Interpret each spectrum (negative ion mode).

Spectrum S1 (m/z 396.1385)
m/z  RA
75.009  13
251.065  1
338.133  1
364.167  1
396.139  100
Tentatively O=C(O)COCCN1CCN(C2=Nc3ccccc3Sc3ccccc32)CC1 or a related isomer (C21H23N3O3S, [M-H]-).
Candidates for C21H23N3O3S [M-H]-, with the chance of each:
O=C(O)COCCN1CCN(C2=Nc3ccccc3Sc3ccccc32)CC1: 0.28
not listed: 0.72
Peaks:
396.139 C21H22N3O3S- (precursor)
364.167 C21H22N3O3- (S lost)
338.133 C19H20N3OS- (C2H2O2 lost)
251.065 C15H11N2S-
75.009 C2H3O3-

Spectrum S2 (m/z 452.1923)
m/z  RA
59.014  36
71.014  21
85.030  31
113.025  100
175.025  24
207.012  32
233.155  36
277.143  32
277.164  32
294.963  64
Ion C22H30NO9-, likely [M-H]- of C22H31NO9; structure open.
Peaks:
233.155 C15H21O2-
175.025 C6H7O6-
113.025 C5H5O3-
85.030 C4H5O2-
71.014 C3H3O2-
59.014 C2H3O2-

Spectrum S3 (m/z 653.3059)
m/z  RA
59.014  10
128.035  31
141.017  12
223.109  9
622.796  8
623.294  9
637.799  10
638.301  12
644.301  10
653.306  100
Unassigned.

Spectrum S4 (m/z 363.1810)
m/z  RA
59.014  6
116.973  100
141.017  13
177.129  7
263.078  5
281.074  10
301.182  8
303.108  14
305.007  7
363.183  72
Ion formula probably C20H27O6-. Much of the strong signal is not assigned to this ion.

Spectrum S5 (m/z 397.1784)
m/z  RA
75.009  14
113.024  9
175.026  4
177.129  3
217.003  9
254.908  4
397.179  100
No annotation.

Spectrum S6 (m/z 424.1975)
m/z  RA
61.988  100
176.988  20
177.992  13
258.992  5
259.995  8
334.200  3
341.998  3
Ion formula probably C21H30NO8-.

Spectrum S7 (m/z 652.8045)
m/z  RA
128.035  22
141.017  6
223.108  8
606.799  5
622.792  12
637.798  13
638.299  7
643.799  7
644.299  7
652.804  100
Mass differences fit CH2O2 to 606.799.

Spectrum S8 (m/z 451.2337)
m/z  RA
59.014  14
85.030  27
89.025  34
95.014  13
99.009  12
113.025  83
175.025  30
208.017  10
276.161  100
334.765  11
Ion C24H35O8-, likely [M-H]- of C24H36O8; structure open.
Candidates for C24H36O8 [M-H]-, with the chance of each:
19-norandrosterone glucuronide, CC12CCC3C4CCC(OC5OC(C(=O)O)C(O)C(O)C5O)CC4CCC3C1CCC2=O: 0.38
not listed: 0.62
Peaks:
175.025 C6H7O6-
113.025 C5H5O3-
99.009 C4H3O3-
95.014 C5H3O2-
89.025 C3H5O3-
85.030 C4H5O2-
59.014 C2H3O2-

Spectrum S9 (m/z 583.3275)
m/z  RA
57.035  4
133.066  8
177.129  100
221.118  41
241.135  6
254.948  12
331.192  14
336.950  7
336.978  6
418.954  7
Ion formula probably C34H47O8-.
Peaks:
331.192 C20H27O4-
221.118 C13H17O3-
177.129 C12H17O-
133.066 C9H9O-
57.035 C3H5O-

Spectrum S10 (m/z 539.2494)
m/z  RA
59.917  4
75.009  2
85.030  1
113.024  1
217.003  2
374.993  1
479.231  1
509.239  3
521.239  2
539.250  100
Composition C27H39O11-; not identified further. Likely class: Steroids and steroid derivatives.
Peaks:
539.250 C27H39O11- (precursor)
521.239 C27H37O10- (H2O lost)
509.239 C26H37O10- (CH2O lost)
113.024 C5H5O3-
85.030 C4H5O2-
75.009 C2H3O3-

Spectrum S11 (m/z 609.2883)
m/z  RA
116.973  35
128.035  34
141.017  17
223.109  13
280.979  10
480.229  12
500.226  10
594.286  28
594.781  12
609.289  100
Not annotated.

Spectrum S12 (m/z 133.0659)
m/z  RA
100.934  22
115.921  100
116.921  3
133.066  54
Ion formula probably C9H9O-.

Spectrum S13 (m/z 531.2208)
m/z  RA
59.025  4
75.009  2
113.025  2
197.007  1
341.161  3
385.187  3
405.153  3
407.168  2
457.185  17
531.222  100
Not annotated.

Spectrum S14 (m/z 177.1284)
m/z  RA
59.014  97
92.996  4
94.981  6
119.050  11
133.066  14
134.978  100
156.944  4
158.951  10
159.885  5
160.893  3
Ion C12H17O-, likely [M-H]- of C12H18O; structure open. Much of the strong signal is not assigned to this ion.

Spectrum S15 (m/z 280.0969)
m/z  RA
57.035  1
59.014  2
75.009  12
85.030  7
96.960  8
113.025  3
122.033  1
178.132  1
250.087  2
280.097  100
Mass differences fit CH2O to 250.087. Ranked ion formulas (unconfirmed): C9H18N3O5S-, score 0.12.

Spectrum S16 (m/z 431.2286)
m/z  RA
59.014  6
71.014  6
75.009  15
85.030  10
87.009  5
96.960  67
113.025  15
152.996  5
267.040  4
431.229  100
Ion formula probably C21H35O9-.

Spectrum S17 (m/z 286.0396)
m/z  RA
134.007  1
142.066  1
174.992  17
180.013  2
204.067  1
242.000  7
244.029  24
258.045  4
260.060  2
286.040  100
Mass differences fit CO to 258.045, C2H2O to 244.029.

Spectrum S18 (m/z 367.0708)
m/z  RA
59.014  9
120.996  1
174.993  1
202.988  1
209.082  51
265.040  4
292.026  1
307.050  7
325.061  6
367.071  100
Mass differences fit C2H2O to 325.061, C2H4O2 to 307.050. Ranked ion formulas (unconfirmed): C13H19O10S-, score 0.21.

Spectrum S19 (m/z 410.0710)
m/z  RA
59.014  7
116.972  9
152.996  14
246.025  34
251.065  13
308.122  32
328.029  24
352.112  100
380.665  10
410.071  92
Unknown.

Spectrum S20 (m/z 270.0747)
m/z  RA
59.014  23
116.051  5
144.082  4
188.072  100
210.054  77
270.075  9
Mass differences fit C2H4O2 to 210.054.

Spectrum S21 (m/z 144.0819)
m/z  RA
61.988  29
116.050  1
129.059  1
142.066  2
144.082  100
Ion formula probably C10H10N-.

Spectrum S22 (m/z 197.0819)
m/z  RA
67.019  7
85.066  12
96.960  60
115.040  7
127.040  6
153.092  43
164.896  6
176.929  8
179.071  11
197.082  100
Ion C10H13O4-, likely [M-H]- of C10H14O4; structure open.
Peaks:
197.082 C10H13O4- (precursor)
179.071 C10H11O3- (H2O lost)
153.092 C9H13O2- (CO2 lost)
127.040 C6H7O3- (C4H6O lost)
115.040 C5H7O3- (C5H6O lost)
85.066 C5H9O-
67.019 C4H3O-

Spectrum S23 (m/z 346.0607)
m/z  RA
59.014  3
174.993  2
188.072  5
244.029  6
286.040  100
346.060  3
Mass differences fit C2H4O2 to 286.040. Ranked ion formulas (unconfirmed): C13H18NO6P2-, score 0.11.

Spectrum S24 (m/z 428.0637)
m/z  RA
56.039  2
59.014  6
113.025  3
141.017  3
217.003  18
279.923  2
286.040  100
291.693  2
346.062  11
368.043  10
Mass differences fit C2H4O2 to 368.043.

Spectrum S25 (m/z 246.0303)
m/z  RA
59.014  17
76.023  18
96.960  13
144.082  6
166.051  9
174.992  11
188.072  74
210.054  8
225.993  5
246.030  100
Mass differences fit HCl to 210.054.

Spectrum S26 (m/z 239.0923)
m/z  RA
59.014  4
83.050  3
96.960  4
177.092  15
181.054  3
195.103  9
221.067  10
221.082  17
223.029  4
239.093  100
[M-H]- of C12H16O5; best candidate, uncertain: 2-carboxyethyl-5-furanpentanoic acid, O=C(O)CCCCc1ccc(CCC(=O)O)o1.
Candidates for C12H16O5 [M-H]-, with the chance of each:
2-carboxyethyl-5-furanpentanoic acid, O=C(O)CCCCc1ccc(CCC(=O)O)o1: 0.60
7-(3-hydroxy-5-oxocyclopenten-1-yl)-6-oxoheptanoic acid, O=C(O)CCCCC(=O)CC1=CC(O)CC1=O: 0.14
not listed: 0.26
Peaks:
239.093 C12H15O5- (precursor)
221.082 C12H13O4- (H2O lost)
195.103 C11H15O3- (CO2 lost)
177.092 C11H13O2- (CH2O3 lost)
83.050 C5H7O-
59.014 C2H3O2-

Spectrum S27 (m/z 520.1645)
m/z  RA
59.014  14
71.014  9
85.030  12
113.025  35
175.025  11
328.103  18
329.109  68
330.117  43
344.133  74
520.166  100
Ion formula probably C25H30NO9S-.
Peaks:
520.166 C25H30NO9S- (precursor)
344.133 C19H22NO3S-
330.117 C18H20NO3S-
329.109 C18H19NO3S-•
328.103 C14H18NO8-
175.025 C6H7O6-
113.025 C5H5O3-
85.030 C4H5O2-
71.014 C3H3O2-
59.014 C2H3O2-

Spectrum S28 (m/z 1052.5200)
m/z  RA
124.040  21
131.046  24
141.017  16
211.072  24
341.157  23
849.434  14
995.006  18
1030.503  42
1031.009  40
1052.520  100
Not annotated.

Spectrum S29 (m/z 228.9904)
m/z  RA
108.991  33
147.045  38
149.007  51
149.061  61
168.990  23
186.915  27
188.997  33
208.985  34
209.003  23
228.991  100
Mass differences fit HF to 208.985.

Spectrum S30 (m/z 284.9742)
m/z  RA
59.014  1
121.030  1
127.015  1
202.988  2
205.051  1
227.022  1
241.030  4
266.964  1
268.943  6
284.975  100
Mass differences fit H2O to 266.964.

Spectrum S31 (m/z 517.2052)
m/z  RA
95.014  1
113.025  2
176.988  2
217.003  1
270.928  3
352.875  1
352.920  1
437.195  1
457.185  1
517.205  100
Composition C25H34NaO10-; not identified further. This ion alone may not settle the call.

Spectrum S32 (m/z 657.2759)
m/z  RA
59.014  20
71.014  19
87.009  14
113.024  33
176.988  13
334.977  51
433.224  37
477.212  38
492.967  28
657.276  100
Ion formula probably C31H45O15-.
Peaks:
657.276 C31H45O15- (precursor)
477.212 C25H33O9-
433.224 C24H33O7-
176.988 CH5O10-
113.024 C5H5O3-
87.009 C3H3O3-
71.014 C3H3O2-
59.014 C2H3O2-

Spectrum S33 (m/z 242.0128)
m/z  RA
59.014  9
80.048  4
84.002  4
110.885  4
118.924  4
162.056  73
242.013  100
Ion C9H8NO5S-, likely [M-H]- of C9H9NO5S; structure open.
Peaks:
242.013 C9H8NO5S- (precursor)
162.056 C9H8NO2- (SO3 lost)
59.014 C2H3O2-

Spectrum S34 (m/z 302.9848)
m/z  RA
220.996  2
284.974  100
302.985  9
Likely inorganic or metal-containing ion.
